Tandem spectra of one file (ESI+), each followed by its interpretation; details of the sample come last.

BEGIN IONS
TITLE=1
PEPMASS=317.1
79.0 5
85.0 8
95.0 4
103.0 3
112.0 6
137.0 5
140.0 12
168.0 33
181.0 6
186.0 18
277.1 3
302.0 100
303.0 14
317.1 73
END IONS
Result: Ion formula C16H13O7+; adduct and structure open. A better scan would help confirm this. (p = 0.93). RT = 2.7 min

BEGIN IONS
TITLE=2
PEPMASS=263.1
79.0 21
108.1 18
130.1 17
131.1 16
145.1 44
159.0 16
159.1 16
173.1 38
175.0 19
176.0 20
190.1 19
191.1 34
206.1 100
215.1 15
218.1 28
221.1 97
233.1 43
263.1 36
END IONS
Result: Likely formula C15H18O4 ([M+H]+, ion C15H19O4+). (p = 0.80). RT = 2.5 min.
Ranked candidates for C15H18O4 [M+H]+: COc1cc(C(C)=O)c(OC)c2c1OC(C)(C)C=C2 34%; Methylripariochromene A, COc1c(C(C)=O)cc2c(c1OC)OC(C)(C)C=C2 11%; COc1cc(OC)c(C(C)=O)c2c1C=CC(C)(C)O2 3%; something else 52%

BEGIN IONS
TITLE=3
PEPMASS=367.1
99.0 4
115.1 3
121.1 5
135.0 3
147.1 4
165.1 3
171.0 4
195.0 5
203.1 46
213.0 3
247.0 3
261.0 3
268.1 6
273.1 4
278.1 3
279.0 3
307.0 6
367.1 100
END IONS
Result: Best ion formula, uncertain: C16H24NaO8+. A better scan would help confirm this. (p = 0.73). RT = 2.0 min.
Ranked candidates for C16H24O8 [M+Na]+: COc1ccc(C(OC2OC(CO)C(O)C(O)C2O)C(C)O)cc1 27%; something else 73%

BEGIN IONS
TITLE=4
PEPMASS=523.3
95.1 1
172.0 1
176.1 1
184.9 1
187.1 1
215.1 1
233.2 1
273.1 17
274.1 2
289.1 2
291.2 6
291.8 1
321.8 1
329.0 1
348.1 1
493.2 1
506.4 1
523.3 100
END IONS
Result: Best ion formula, uncertain: C30H44NaO6+. A better scan would help confirm this. (p = 0.74). RT = 4.2 min

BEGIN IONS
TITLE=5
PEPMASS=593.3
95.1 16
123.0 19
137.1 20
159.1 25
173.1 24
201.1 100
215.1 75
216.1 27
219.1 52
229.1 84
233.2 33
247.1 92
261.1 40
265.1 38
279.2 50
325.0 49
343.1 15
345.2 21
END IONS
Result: Best ion formula, uncertain: C32H49O10+. (p = 0.86). RT = 3.1 min

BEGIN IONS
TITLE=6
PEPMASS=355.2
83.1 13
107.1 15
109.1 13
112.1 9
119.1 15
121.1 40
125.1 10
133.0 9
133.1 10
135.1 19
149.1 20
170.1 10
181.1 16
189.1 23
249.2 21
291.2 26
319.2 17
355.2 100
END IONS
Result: Best ion formula, uncertain: C18H36NaO5+. Another ion of the same compound would help confirm this. (p = 0.56). RT = 3.3 min

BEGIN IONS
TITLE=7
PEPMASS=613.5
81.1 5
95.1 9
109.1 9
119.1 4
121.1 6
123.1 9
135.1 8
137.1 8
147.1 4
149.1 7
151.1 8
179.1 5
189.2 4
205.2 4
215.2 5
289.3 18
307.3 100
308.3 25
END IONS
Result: Best ion formula, uncertain: C40H69O4+. (p = 0.55). RT = 3.9 min

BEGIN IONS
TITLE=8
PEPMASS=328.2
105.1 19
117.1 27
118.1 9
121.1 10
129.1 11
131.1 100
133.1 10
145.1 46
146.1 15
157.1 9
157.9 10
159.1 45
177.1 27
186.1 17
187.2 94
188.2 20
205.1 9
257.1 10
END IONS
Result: Likely formula C17H26O5 ([M+NH4]+, ion C17H30NO5+). (p = 0.74). RT = 3.0 min.
Ranked candidates for C17H26O5 [M+NH4]+: CC(=O)OCCCC(C)C1=C(C)CC2OC(=O)C(C)C2C1O 8%; C=C1C(=O)OC2CC(C)C(C(C)CCCOC(C)=O)C(O)C12 7%; something else 85%

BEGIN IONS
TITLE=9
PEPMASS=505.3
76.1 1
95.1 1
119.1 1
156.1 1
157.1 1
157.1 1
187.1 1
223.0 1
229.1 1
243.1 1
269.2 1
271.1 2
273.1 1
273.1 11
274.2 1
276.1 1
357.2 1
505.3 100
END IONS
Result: Best ion formula, uncertain: C30H42NaO5+. Another ion of the same compound would help confirm this. (p = 0.62). RT = 4.3 min

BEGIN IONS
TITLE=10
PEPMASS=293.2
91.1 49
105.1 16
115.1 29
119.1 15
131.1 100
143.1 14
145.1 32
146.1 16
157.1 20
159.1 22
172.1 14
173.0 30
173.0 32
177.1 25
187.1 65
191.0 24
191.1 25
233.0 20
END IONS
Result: Best ion formula, uncertain: C17H25O4+. RT = 3.0 min

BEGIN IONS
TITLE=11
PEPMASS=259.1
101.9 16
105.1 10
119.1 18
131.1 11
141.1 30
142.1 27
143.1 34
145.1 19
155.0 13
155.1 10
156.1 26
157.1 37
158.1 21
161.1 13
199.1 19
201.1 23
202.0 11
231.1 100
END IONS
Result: Best ion formula, uncertain: C16H19O3+. (p = 0.64). RT = 3.2 min

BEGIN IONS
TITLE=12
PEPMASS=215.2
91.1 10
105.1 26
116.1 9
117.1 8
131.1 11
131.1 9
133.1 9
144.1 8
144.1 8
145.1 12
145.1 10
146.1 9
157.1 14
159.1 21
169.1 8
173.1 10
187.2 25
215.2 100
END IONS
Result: Best ion formula, uncertain: C13H27O2+. A better scan would help confirm this. RT = 4.6 min

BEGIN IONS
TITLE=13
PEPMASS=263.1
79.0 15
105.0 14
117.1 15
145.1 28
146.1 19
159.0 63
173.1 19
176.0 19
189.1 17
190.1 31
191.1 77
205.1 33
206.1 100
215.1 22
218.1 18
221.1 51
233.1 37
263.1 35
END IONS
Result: Tentatively COc1cc(C(C)=O)c(OC)c2c1OC(C)(C)C=C2 or a related isomer (C15H18O4, [M+H]+). Likely class: Benzopyrans. (p = 0.69). RT = 0.9 min

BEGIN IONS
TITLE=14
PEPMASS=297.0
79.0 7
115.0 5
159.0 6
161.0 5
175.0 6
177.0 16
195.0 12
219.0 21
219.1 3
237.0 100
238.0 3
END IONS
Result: Likely inorganic or metal-containing ion. (p = 0.80). RT = 2.3 min

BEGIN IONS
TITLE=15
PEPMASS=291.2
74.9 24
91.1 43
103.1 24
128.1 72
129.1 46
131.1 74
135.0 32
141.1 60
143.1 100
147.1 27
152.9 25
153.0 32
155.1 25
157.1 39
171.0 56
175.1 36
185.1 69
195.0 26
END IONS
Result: Best ion formula, uncertain: C17H23O4+. (p = 0.71). RT = 3.1 min.
Ranked candidates for C17H24O5 [M+H-H2O]+: Inulicin, C=C1C(=O)OC2CC(C)=C(C(C)CCCOC(C)=O)C(O)C12 30%; something else 70%

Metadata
Acquired on: Maxis II HD Bruker q-TOF
Material: pooled natural product standards
Run type: standard
Project: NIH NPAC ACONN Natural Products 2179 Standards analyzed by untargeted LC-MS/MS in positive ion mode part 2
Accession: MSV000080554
